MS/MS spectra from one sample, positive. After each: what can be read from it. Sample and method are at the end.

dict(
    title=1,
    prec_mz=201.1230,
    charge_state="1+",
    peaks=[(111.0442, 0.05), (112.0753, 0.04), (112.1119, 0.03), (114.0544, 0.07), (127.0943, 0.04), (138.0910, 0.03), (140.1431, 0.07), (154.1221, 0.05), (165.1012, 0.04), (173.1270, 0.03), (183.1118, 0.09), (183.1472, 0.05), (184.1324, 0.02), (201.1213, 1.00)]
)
Neutral losses: H2O to 183.1118, 2 H2O to 165.1012. Fragments with one fitting formula: 114.0544 C5H8NO2+, 112.1119 C7H14N+, 111.0442 C6H7O2+. No formula scored well. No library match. Elutes at 214 s.

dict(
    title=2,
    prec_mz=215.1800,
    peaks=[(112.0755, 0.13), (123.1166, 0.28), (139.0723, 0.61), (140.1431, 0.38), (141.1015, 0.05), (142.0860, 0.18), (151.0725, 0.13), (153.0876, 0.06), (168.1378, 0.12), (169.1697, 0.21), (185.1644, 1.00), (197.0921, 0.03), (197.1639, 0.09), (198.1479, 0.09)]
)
Fragments with one fitting formula: 123.1166 C9H15+. No formula scored well. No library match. Elutes at 221 s.

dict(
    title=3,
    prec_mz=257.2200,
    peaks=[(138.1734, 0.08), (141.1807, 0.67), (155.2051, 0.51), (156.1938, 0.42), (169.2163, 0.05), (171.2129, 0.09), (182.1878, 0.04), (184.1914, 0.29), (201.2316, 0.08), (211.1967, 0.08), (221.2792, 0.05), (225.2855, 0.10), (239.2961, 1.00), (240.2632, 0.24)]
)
Ion formula probably C14H29N2O2+. A better scan would help confirm this. Some main peaks are unassigned, so the spectrum may be mixed. Elutes at 232 s.

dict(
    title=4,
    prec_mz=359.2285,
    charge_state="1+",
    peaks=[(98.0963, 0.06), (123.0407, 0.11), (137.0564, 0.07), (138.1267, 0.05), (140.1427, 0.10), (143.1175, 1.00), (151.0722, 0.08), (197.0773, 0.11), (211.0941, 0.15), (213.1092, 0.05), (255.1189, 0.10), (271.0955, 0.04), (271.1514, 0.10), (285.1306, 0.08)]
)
Fragments with one fitting formula: 140.1427 C9H18N+, 98.0963 C6H12N+. No formula scored well. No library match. Elutes at 238 s.

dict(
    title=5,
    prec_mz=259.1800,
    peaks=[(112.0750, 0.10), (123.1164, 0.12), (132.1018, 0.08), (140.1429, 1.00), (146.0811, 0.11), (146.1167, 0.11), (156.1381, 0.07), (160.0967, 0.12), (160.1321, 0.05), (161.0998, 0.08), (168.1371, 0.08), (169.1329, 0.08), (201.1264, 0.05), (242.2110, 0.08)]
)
Ion formula probably C16H23N2O+. Elutes at 238 s.
Peak formulas, by exact mass: 201.1264 C14H17O+ loss of C2H6N2; 169.1329 C9H17N2O+ loss of C7H6; 168.1371 C10H18NO+ loss of C6H5N; 156.1381 C9H18NO+; 140.1429 C9H18N+; 123.1164 C9H15+; 112.0750 C6H10NO+

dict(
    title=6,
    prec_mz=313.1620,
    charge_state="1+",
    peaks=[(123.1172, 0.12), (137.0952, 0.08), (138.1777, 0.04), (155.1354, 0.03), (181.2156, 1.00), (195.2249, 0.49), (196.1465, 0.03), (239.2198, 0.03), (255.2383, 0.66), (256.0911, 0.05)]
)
Ion formula probably C14H26NaO6+. A better scan would help confirm this. Some main peaks are unassigned, so the spectrum may be mixed. Elutes at 242 s.

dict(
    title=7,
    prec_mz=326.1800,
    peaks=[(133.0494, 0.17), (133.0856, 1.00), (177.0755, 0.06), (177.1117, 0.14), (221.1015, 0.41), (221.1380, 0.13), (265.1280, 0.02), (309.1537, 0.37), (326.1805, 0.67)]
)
[M+NH4]+ of C13H24O8; best candidate, uncertain: 1,3,6,9,12,15,18-heptaoxacycloicosan-2-one, O=C1OCCOCCOCCOCCOCCOCCO1. Elutes at 250 s.
Peak formulas, by exact mass: 326.1805 precursor; 309.1537 C13H25O8+ loss of NH3; 221.1380 C10H21O5+; 221.1015 C9H17O6+; 177.1117 C8H17O4+; 177.0755 C7H13O5+; 133.0856 C6H13O3+; 133.0494 C5H9O4+
Structure candidates for C13H24O8 [M+NH4]+, most likely first: 1,3,6,9,12,15,18-heptaoxacycloicosan-2-one, O=C1OCCOCCOCCOCCOCCOCCO1 (70%); 1,4,7,10,13,16-hexaoxacyclooctadecane-2-carboxylic acid, O=C(O)C1COCCOCCOCCOCCOCCO1 (5%); something else (25%)

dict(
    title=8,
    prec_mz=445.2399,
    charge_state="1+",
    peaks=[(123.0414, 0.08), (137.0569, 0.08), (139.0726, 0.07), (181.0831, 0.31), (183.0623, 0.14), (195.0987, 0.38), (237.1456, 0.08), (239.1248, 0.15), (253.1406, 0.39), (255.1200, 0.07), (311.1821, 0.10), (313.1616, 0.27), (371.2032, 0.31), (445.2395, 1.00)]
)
Ion formula probably C20H38NaO9+. Elutes at 251 s.
Peak formulas, by exact mass: 445.2395 precursor; 371.2032 C17H32NaO7+ loss of C3H6O2; 313.1616 C14H26NaO6+; 311.1821 C15H28NaO5+; 255.1200 C11H20NaO5+; 253.1406 C12H22NaO4+; 239.1248 C11H20NaO4+; 237.1456 C12H22NaO3+; 195.0987 C9H16NaO3+; 183.0623 C7H12NaO4+; 181.0831 C8H14NaO3+; 139.0726 C6H12NaO2+; 137.0569 C6H10NaO2+; 123.0414 C5H8NaO2+

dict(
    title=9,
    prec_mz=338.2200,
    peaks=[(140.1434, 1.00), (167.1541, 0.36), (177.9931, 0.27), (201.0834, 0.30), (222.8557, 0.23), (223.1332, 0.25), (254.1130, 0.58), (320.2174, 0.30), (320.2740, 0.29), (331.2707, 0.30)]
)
Fragments with one fitting formula: 167.1541 C10H19N2+, 140.1434 C9H18N+. No formula scored well. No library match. Elutes at 255 s.

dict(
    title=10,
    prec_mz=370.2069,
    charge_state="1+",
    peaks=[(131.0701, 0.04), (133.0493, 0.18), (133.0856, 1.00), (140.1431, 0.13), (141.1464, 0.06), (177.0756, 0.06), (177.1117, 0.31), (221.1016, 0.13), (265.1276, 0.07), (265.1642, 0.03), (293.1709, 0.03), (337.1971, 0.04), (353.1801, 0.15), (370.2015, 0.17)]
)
Neutral losses: NH3 to 353.1801. Ranked ion formulas (unconfirmed): C15H32NO9+ (79% of fragment height). Under C15H32NO9+: fragment formulas: 353.1801 C15H29O9+, 265.1276 C11H21O7+, 221.1016 C9H17O6+, 177.1117 C8H17O4+, 177.0756 C7H13O5+, 133.0856 C6H13O3+, 133.0493 C5H9O4+. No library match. Elutes at 255 s.

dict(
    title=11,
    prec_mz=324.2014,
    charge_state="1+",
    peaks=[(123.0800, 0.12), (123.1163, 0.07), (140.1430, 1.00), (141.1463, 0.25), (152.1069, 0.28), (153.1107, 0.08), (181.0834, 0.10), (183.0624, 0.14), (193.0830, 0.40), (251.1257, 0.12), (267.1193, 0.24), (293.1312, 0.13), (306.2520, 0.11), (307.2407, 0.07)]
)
Fragments with one fitting formula: 140.1430 C9H18N+, 123.1163 C9H15+. No formula scored well. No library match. Elutes at 256 s.

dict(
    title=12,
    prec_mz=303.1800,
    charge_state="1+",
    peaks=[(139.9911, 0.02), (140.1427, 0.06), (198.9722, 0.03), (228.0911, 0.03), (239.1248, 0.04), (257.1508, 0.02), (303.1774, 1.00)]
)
Ion formula probably C15H27O6+. This ion alone may not settle the call. Elutes at 257 s.

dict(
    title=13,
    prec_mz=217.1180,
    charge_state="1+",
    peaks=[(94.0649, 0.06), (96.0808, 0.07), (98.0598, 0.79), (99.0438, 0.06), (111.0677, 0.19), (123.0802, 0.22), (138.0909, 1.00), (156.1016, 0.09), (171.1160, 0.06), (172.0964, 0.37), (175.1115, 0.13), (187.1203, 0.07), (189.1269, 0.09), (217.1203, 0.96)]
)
Neutral losses: CH3NO to 172.0964. Ranked ion formulas (unconfirmed): C9H17N2O4+ (76% of fragment height). Top candidate: [M+H]+ of C9H16N2O4. Under C9H17N2O4+: fragment formulas: 172.0964 C8H14NO3+, 156.1016 C8H14NO2+, 138.0909 C8H12NO+, 123.0802 C8H11O+, 99.0438 C5H7O2+, 98.0598 C5H8NO+, 96.0808 C6H10N+, 94.0649 C6H8N+. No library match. Elutes at 258 s.

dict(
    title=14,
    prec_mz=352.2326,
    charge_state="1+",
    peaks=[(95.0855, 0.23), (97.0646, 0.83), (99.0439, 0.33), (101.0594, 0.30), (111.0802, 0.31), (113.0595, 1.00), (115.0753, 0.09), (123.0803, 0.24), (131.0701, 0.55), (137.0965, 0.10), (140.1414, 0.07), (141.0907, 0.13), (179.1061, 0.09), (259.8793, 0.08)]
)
Ion C16H34NO7+, likely [M+NH4]+ of C16H30O7; structure open. Elutes at 258 s.
Peak formulas, by exact mass: 179.1061 C11H15O2+; 141.0907 C8H13O2+; 137.0965 C9H13O+; 131.0701 C6H11O3+; 123.0803 C8H11O+; 115.0753 C6H11O2+; 113.0595 C6H9O2+; 111.0802 C7H11O+; 101.0594 C5H9O2+; 99.0439 C5H7O2+; 97.0646 C6H9O+; 95.0855 C7H11+

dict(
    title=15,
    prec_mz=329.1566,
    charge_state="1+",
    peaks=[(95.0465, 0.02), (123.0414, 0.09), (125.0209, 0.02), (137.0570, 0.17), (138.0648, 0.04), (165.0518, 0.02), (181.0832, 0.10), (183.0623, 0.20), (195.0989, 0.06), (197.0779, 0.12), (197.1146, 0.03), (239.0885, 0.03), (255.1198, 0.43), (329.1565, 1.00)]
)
Ranked ion formulas (unconfirmed): C14H26NaO7+ (94% of fragment height). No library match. Elutes at 259 s.

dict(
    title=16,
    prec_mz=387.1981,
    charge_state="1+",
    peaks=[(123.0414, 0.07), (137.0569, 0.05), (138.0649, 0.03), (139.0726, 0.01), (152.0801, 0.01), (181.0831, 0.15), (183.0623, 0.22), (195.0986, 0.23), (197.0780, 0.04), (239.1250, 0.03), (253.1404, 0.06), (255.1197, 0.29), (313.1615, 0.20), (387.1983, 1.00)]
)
Ion C17H32NaO8+, likely [M+Na]+ of C17H32O8; structure open. Elutes at 261 s.
Peak formulas, by exact mass: 387.1983 precursor; 313.1615 C14H26NaO6+ loss of C3H6O2; 255.1197 C11H20NaO5+; 253.1404 C12H22NaO4+; 239.1250 C11H20NaO4+; 197.0780 C8H14NaO4+; 195.0986 C9H16NaO3+; 183.0623 C7H12NaO4+; 181.0831 C8H14NaO3+; 139.0726 C6H12NaO2+; 137.0569 C6H10NaO2+; 123.0414 C5H8NaO2+

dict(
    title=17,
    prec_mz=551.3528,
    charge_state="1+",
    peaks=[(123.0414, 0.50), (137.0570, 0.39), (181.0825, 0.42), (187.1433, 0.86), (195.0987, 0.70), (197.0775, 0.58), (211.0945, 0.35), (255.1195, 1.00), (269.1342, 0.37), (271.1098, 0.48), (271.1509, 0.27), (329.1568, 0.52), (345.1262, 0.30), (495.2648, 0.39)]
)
No formula scored well. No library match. Elutes at 265 s.

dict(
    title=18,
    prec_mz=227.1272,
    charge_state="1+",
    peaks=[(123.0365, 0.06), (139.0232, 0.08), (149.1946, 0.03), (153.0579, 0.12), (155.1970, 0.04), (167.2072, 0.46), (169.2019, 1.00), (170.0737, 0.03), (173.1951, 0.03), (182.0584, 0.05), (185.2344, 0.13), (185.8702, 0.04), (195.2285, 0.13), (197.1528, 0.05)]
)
The ion is C12H19O4+. A better scan would help confirm this. Some main peaks are unassigned, so the spectrum may be mixed. Elutes at 269 s.

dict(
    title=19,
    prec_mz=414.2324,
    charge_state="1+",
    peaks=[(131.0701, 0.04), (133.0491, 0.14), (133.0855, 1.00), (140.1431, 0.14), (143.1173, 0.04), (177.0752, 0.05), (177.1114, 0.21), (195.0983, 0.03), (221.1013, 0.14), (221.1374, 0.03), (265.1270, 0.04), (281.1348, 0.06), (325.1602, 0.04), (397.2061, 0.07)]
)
Fragments with one fitting formula: 140.1431 C9H18N+. No formula scored well. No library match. Elutes at 270 s.

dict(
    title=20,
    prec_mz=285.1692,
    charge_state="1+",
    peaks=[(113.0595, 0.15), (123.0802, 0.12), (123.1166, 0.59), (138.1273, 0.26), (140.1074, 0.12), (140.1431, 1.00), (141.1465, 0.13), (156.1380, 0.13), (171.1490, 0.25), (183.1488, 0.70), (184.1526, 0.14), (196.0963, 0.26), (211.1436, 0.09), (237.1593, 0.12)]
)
Neutral losses: C6H10O5 to 123.1166. Fragments with one fitting formula: 140.1431 C9H18N+, 140.1074 C8H14NO+, 138.1273 C9H16N+, 123.1166 C9H15+. No formula scored well. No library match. Elutes at 270 s.

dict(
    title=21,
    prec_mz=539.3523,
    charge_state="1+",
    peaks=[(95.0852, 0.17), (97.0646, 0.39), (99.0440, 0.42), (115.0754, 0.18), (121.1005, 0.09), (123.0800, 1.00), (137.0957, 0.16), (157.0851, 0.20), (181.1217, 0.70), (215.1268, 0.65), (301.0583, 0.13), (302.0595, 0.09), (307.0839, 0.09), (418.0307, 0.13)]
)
Fragments with one fitting formula: 121.1005 C9H13+, 115.0754 C6H11O2+, 95.0852 C7H11+. Ranked ion formulas (unconfirmed): C25H51N2O10+ (79% of fragment height). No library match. Elutes at 270 s.

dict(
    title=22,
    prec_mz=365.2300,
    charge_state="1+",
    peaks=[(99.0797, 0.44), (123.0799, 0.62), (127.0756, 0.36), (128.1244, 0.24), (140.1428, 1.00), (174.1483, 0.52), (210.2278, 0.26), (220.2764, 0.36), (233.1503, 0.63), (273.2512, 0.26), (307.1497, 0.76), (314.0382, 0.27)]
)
Fragments with one fitting formula: 140.1428 C9H18N+, 127.0756 C7H11O2+. No formula scored well. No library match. Elutes at 272 s.

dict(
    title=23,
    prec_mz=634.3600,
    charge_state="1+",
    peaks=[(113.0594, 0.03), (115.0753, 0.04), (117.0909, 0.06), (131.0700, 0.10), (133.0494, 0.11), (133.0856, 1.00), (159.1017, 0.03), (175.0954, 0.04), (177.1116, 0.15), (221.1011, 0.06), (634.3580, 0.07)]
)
Ion C27H56NO15+, likely [M+NH4]+ of C27H52O15; structure open. Elutes at 275 s.
Peak formulas, by exact mass: 634.3580 precursor; 221.1011 C9H17O6+; 177.1116 C8H17O4+; 175.0954 C8H15O4+; 133.0856 C6H13O3+; 133.0494 C5H9O4+; 131.0700 C6H11O3+; 117.0909 C6H13O2+; 115.0753 C6H11O2+
Structure candidates for C27H52O15 [M+NH4]+, most likely first: C=COCCOCCOCCOCCOCCOCCOCCOCCOCCOCCOCCOCCOC(=O)O (in silico) (9%); CC(=O)OCCOCCOCCOCCOCCOCCOCCOCCOCCOCCOCCOCCC(=O)O (3%); C=COC(=O)OCCOCCOCCOCCOCCOCCOCCOCCOCCOCCOCCOCCO (in silico) (3%); something else (85%)

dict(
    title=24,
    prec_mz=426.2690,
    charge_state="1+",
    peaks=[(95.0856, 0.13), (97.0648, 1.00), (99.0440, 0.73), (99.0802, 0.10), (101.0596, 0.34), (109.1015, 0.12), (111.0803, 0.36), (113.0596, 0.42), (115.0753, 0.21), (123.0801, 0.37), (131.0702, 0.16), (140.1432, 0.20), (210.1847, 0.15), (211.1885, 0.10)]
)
Ion formula probably C19H40NO9+. Elutes at 277 s.
Peak formulas, by exact mass: 210.1847 C13H24NO+; 131.0702 C6H11O3+; 123.0801 C8H11O+; 115.0753 C6H11O2+; 113.0596 C6H9O2+; 111.0803 C7H11O+; 109.1015 C8H13+; 101.0596 C5H9O2+; 99.0802 C6H11O+; 99.0440 C5H7O2+; 97.0648 C6H9O+; 95.0856 C7H11+

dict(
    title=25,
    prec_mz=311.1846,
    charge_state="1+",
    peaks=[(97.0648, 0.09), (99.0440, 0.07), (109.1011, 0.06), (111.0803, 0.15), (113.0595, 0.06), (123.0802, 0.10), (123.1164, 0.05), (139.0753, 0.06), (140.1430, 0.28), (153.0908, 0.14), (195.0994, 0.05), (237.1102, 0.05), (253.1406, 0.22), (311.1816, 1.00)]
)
Fragments with one fitting formula: 140.1430 C9H18N+, 123.1164 C9H15+, 109.1011 C8H13+. No formula scored well. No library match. Elutes at 281 s.

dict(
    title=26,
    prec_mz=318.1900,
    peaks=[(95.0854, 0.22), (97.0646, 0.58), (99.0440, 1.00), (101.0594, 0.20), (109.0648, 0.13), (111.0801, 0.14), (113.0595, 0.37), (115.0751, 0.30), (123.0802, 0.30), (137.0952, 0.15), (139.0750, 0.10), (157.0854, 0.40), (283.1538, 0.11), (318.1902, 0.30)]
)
Ion C15H28NO6+, likely [M+NH4]+ of C15H24O6; structure open. Elutes at 282 s.
Peak formulas, by exact mass: 318.1902 precursor; 283.1538 C15H23O5+ loss of H2O + NH3; 157.0854 C8H13O3+; 139.0750 C8H11O2+; 137.0952 C9H13O+; 123.0802 C8H11O+; 115.0751 C6H11O2+; 113.0595 C6H9O2+; 111.0801 C7H11O+; 109.0648 C7H9O+; 101.0594 C5H9O2+; 99.0440 C5H7O2+; 97.0646 C6H9O+; 95.0854 C7H11+

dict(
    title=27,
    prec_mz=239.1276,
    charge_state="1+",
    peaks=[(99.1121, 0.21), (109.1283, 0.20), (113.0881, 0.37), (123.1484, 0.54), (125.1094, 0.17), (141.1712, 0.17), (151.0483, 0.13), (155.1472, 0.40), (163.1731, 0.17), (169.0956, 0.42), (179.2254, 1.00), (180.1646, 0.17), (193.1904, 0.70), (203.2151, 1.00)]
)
The ion is C13H19O4+. A better scan would help confirm this. Some main peaks are unassigned, so the spectrum may be mixed. Elutes at 285 s.

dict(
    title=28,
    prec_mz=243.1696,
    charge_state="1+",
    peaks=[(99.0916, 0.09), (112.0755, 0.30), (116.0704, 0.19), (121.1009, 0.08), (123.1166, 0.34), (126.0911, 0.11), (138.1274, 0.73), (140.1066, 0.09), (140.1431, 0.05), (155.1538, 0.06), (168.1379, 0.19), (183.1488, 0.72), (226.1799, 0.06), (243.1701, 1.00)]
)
Ion C12H23N2O3+, likely [M+H]+ of C12H22N2O3; structure open. Elutes at 287 s.
Peak formulas, by exact mass: 243.1701 precursor; 183.1488 C10H19N2O+ loss of C2H4O2; 168.1379 C10H18NO+ loss of C2H5NO2; 155.1538 C9H19N2+ loss of C3H4O3; 140.1431 C9H18N+; 140.1066 C8H14NO+; 138.1274 C9H16N+; 126.0911 C7H12NO+; 123.1166 C9H15+; 121.1009 C9H13+; 116.0704 C5H10NO2+; 112.0755 C6H10NO+; 99.0916 C5H11N2+

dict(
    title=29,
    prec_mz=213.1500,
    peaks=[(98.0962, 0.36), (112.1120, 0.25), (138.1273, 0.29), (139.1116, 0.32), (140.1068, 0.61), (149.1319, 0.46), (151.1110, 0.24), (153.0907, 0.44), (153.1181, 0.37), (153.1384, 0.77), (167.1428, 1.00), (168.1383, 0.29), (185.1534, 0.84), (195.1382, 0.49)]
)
Fragments with one fitting formula: 149.1319 C11H17+, 138.1273 C9H16N+. No formula scored well. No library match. Elutes at 288 s.

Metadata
Organism or sample type: Homo sapiens
MS platform: LTQ Orbitrap Velos
Method: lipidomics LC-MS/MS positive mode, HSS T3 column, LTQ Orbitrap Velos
Material: primary human airway epithelial cells
Treatment: mock infection
Time: 12 h
Dataset: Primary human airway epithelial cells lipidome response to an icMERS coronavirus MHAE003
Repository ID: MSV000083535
